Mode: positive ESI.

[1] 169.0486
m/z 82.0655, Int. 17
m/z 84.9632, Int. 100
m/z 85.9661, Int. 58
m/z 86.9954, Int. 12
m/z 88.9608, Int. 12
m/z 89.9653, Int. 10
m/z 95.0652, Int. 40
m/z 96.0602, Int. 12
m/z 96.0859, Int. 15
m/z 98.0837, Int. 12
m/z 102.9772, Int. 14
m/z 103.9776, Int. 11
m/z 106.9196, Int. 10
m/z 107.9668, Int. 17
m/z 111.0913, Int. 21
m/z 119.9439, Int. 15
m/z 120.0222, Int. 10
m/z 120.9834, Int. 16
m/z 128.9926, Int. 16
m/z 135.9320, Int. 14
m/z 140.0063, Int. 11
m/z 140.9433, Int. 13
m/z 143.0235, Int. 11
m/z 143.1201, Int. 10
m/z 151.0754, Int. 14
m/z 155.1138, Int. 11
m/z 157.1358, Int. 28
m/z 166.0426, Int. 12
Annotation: Unassigned. Retention 16 s.

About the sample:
Instrument: maXis
Run type: blank
Dataset: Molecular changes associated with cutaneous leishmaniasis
